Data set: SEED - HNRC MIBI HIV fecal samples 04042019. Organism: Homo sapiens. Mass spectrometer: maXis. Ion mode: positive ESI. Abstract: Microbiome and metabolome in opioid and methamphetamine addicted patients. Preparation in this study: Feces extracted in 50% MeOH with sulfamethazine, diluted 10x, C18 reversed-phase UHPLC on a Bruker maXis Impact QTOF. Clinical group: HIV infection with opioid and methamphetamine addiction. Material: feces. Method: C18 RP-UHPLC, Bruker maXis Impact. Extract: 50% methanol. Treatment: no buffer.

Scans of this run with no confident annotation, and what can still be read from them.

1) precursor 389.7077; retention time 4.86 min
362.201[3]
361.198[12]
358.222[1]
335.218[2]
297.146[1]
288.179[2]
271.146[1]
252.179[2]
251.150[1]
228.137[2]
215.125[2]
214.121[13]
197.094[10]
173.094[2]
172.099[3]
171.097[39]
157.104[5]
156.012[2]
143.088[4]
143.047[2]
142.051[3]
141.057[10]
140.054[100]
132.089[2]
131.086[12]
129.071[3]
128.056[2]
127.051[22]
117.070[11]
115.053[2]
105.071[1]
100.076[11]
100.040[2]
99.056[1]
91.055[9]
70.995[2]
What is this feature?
Low-mass fragments fit 131.086 C10H11+, 117.070 C9H9+, 91.055 C7H7+.

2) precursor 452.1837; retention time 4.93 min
409.197[2]
408.193[9] C20H30N3O4S+ (loss of CO2)
281.186[5] C15H25N2O3+ (loss of C6H5NO3S)
263.175[4] C15H23N2O2+ (loss of C6H7NO4S)
257.094[10]
253.077[2]
238.197[2]
237.194[23] C14H25N2O+
221.172[2]
220.168[18] C14H22NO+
203.160[3]
202.158[16] C14H20N+
200.141[2]
174.001[3]
173.007[9]
172.004[100]
164.105[6]
158.095[2]
146.094[9]
144.078[2]
140.050[2]
134.094[3]
131.082[2]
129.068[7] C10H9+
127.121[3]
125.040[2]
124.038[31]
121.083[2]
120.079[12]
117.068[2]
114.112[2]
113.106[2]
108.043[12] C6H6NO+
100.113[2]
91.053[2]
80.048[2]
Identity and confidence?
Ion formula probably C21H30N3O6S+.

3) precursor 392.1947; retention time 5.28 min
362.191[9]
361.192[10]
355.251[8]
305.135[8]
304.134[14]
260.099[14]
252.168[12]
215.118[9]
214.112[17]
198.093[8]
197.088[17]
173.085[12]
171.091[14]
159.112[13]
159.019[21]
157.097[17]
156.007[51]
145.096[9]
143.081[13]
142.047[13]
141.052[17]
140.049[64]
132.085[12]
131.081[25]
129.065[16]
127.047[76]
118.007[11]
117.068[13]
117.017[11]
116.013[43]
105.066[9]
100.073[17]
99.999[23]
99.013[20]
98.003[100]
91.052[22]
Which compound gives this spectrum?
Low-mass fragments fit 145.096 C6H13N2O2+.

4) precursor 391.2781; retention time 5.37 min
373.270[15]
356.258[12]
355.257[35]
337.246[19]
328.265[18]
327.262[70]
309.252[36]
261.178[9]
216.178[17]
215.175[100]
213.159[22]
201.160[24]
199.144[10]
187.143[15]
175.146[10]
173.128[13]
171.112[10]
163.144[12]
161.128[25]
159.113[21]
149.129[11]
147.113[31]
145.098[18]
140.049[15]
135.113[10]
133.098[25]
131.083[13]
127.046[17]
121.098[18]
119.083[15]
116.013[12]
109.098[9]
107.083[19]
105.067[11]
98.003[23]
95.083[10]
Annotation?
Tentative formulas, best first: C19H39N2O6+ (score 0.23, explains 83%). Mass differences fit 2 H2O to 355.257, 3 H2O to 337.246, CH2O2 + H2O to 327.262.

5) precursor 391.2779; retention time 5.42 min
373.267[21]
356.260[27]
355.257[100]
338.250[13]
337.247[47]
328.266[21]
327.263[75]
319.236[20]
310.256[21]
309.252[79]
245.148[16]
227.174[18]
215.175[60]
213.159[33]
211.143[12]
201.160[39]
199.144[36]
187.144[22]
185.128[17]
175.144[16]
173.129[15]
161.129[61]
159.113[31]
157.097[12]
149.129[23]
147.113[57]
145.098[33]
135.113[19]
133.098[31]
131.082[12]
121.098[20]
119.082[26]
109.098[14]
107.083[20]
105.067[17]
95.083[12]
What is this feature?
Tentative formulas, best first: C19H39N2O6+ (score 0.19, explains 89%). Mass differences fit H2O to 373.267, 2 H2O to 355.257, 3 H2O to 337.247, CH2O2 + H2O to 327.263.

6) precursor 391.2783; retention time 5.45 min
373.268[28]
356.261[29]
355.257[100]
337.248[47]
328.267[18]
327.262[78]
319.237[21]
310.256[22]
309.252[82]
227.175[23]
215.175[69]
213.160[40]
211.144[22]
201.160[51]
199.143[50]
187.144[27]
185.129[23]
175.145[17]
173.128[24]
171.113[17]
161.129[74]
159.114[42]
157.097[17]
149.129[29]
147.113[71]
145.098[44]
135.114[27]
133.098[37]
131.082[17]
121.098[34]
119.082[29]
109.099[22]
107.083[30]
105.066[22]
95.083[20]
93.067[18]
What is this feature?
Tentative formulas, best first: C19H39N2O6+ (score 0.78, explains 92%). Top candidate: [M+H]+ of C19H38N2O6. Assuming C19H39N2O6+: peaks explained: 373.268 C19H37N2O5+, 355.257 C19H35N2O4+, 337.248 C19H33N2O3+, 327.262 C18H35N2O3+, 319.237 C19H31N2O2+, 309.252 C18H33N2O2+, 227.175 C12H23N2O2+, 215.175 C11H23N2O2+, 213.160 C11H21N2O2+, 211.144 C11H19N2O2+, 201.160 C10H21N2O2+, 199.143 C10H19N2O2+, 187.144 C9H19N2O2+, 185.129 C9H17N2O2+, 175.145 C8H19N2O2+, 173.128 C8H17N2O2+, 171.113 C8H15N2O2+, 161.129 C7H17N2O2+, 159.114 C7H15N2O2+, 157.097 C7H13N2O2+, 149.129 C6H17N2O2+, 147.113 C6H15N2O2+, 145.098 C6H13N2O2+, 135.114 C5H15N2O2+, 133.098 C5H13N2O2+, 131.082 C5H11N2O2+, 119.082 C4H11N2O2+, 107.083 C3H11N2O2+, 105.066 C3H9N2O2+. Mass differences fit H2O to 373.268, 2 H2O to 355.257, 3 H2O to 337.248, CH2O2 + H2O to 327.262.

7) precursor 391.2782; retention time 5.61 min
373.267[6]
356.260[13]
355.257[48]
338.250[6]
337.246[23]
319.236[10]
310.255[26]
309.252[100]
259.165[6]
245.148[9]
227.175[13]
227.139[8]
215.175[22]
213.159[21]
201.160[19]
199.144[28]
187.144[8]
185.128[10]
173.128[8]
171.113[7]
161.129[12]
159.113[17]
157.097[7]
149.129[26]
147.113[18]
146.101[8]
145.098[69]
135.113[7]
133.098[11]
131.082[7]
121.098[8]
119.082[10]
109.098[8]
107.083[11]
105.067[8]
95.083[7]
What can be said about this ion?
Tentative formulas, best first: C19H39N2O6+ (score 0.27, explains 91%). Mass differences fit 2 H2O to 355.257, 3 H2O to 337.246.

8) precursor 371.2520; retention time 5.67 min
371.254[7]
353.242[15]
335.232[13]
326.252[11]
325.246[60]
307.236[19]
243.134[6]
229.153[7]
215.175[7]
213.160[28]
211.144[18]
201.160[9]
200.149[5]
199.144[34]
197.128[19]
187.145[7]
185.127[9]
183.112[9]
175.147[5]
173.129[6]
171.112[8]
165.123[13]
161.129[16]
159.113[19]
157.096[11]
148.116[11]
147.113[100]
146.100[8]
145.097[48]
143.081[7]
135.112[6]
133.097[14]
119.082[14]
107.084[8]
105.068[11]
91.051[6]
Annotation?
Tentative formulas, best first: C19H35N2O5+ (score 0.59, explains 89%). Top candidate: [M+H]+ of C19H34N2O5. Assuming C19H35N2O5+: fragment formulas: 353.242 C19H33N2O4+, 335.232 C19H31N2O3+, 325.246 C18H33N2O3+, 307.236 C18H31N2O2+, 243.134 C11H19N2O4+, 229.153 C11H21N2O3+, 215.175 C11H23N2O2+, 213.160 C11H21N2O2+, 211.144 C11H19N2O2+, 201.160 C10H21N2O2+, 199.144 C10H19N2O2+, 197.128 C10H17N2O2+, 187.145 C9H19N2O2+, 185.127 C9H17N2O2+, 183.112 C9H15N2O2+, 175.147 C13H19+, 173.129 C8H17N2O2+, 171.112 C8H15N2O2+, 165.123 C6H17N2O3+, 161.129 C7H17N2O2+, 159.113 C7H15N2O2+, 157.096 C7H13N2O2+, 147.113 C6H15N2O2+, 145.097 C6H13N2O2+, 143.081 C6H11N2O2+, 135.112 C5H15N2O2+, 133.097 C5H13N2O2+, 119.082 C4H11N2O2+, 91.051 C2H7N2O2+. Mass differences fit H2O to 353.242, 2 H2O to 335.232, CH2O2 to 325.246, CH2O2 + H2O to 307.236.

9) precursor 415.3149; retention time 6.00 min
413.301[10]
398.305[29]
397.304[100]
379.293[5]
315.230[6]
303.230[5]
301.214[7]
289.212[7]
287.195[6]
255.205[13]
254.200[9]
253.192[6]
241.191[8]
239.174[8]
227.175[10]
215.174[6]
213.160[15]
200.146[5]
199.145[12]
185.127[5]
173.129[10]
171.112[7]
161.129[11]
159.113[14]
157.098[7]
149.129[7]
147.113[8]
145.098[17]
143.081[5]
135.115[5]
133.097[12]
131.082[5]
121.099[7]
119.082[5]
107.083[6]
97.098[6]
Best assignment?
Tentative formulas, best first: C22H43N2O5+ (score 0.83, explains 89%). Top candidate: [M+H]+ of C22H42N2O5. Assuming C22H43N2O5+: peaks explained: 397.304 C22H41N2O4+, 379.293 C22H39N2O3+, 315.230 C21H31O2+, 289.212 C14H29N2O4+, 287.195 C14H27N2O4+, 255.205 C14H27N2O2+, 253.192 C14H25N2O2+, 241.191 C13H25N2O2+, 239.174 C13H23N2O2+, 227.175 C12H23N2O2+, 215.174 C11H23N2O2+, 213.160 C11H21N2O2+, 199.145 C10H19N2O2+, 185.127 C9H17N2O2+, 173.129 C8H17N2O2+, 171.112 C8H15N2O2+, 161.129 C7H17N2O2+, 159.113 C7H15N2O2+, 157.098 C7H13N2O2+, 149.129 C6H17N2O2+, 147.113 C6H15N2O2+, 145.098 C6H13N2O2+, 143.081 C6H11N2O2+, 135.115 C10H15+, 133.097 C5H13N2O2+, 131.082 C5H11N2O2+, 119.082 C4H11N2O2+. Mass differences fit H2O to 397.304.

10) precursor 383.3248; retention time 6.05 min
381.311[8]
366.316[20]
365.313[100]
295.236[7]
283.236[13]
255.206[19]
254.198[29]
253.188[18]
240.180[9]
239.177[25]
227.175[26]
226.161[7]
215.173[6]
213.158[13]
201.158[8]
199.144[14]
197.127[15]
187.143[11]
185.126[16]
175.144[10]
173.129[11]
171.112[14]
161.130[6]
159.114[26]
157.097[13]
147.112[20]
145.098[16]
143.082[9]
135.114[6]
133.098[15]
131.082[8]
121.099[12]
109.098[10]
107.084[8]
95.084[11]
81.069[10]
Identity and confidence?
Tentative formulas, best first: C22H43N2O3+ (score 0.75, explains 67%). Top candidate: [M+H]+ of C22H42N2O3. Assuming C22H43N2O3+: assigned ions: 365.313 C22H41N2O2+, 295.236 C17H31N2O2+, 283.236 C16H31N2O2+, 255.206 C14H27N2O2+, 227.175 C12H23N2O2+, 213.158 C11H21N2O2+, 201.158 C10H21N2O2+, 199.144 C10H19N2O2+, 197.127 C10H17N2O2+, 187.143 C9H19N2O2+, 175.144 C8H19N2O2+, 173.129 C8H17N2O2+, 171.112 C8H15N2O2+, 157.097 C7H13N2O2+, 147.112 C6H15N2O2+, 145.098 C6H13N2O2+, 143.082 C6H11N2O2+, 135.114 C5H15N2O2+, 133.098 C5H13N2O2+, 131.082 C5H11N2O2+, 107.084 C8H11+, 81.069 C6H9+. Mass differences fit H2O to 365.313.

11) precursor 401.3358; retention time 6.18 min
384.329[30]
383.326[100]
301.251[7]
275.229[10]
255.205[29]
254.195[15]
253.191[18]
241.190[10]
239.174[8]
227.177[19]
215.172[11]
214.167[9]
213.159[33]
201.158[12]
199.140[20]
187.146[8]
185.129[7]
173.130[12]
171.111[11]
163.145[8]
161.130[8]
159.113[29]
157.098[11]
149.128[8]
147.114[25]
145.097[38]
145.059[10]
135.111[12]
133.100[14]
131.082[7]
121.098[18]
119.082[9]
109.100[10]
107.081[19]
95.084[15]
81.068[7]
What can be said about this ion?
Tentative formulas, best first: C22H45N2O4+ (score 0.54, explains 62%). Top candidate: [M+H]+ of C22H44N2O4. Assuming C22H45N2O4+: fragments: 383.326 C22H43N2O3+, 255.205 C14H27N2O2+, 241.190 C13H25N2O2+, 227.177 C12H23N2O2+, 213.159 C11H21N2O2+, 201.158 C10H21N2O2+, 187.146 C14H19+, 185.129 C9H17N2O2+, 171.111 C8H15N2O2+, 163.145 C7H19N2O2+, 161.130 C7H17N2O2+, 159.113 C7H15N2O2+, 157.098 C7H13N2O2+, 149.128 C6H17N2O2+, 147.114 C6H15N2O2+, 145.097 C6H13N2O2+, 131.082 C5H11N2O2+, 121.098 C4H13N2O2+, 119.082 C4H11N2O2+, 109.100 C8H13+, 107.081 C3H11N2O2+. Mass differences fit H2O to 383.326.

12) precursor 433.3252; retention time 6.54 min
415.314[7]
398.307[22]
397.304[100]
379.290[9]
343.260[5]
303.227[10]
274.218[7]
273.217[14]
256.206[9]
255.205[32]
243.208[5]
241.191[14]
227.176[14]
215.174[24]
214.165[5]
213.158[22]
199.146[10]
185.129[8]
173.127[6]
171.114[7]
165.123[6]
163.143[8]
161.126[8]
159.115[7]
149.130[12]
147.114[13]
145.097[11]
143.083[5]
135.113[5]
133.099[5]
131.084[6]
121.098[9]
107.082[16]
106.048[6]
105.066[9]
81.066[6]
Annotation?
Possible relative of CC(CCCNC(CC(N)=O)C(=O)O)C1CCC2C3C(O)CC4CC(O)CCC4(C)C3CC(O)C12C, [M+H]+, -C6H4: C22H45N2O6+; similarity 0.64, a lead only. Tentative formulas, best first: C22H45N2O6+ (score 0.18, explains 74%). Mass differences fit 2 H2O to 397.304. Low-mass fragments fit 163.143 C7H19N2O2+.

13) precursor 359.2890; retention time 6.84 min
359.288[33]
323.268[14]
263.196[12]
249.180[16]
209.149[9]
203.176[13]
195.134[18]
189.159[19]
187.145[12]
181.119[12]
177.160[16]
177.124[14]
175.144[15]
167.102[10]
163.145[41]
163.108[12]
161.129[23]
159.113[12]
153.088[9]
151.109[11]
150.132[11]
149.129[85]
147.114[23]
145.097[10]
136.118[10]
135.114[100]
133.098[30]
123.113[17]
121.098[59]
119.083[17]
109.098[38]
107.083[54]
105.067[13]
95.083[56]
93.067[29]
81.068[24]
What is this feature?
Tentative formulas, best first: C19H39N2O4+ (score 0.13, explains 80%). Mass differences fit 2 H2O to 323.268.

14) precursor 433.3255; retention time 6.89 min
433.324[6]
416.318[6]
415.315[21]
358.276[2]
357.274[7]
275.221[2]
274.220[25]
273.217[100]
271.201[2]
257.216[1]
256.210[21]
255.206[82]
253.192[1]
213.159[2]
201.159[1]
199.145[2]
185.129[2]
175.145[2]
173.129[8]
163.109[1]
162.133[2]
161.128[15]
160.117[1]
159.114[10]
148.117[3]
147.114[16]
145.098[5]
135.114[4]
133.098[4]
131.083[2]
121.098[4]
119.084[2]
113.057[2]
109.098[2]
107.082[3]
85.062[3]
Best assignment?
Tentative formulas, best first: C22H45N2O6+ (score 0.36, explains 75%). Mass differences fit H2O to 415.315.

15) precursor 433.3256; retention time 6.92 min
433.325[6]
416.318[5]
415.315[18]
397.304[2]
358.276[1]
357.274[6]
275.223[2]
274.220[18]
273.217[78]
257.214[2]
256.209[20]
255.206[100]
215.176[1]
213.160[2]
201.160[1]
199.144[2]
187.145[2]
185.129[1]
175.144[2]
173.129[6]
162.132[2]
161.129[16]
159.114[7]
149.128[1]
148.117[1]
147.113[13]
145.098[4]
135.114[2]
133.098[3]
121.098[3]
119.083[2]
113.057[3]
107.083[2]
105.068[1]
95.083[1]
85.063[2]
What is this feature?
Tentative formulas, best first: C22H45N2O6+ (score 0.47, explains 75%). Mass differences fit H2O to 415.315.
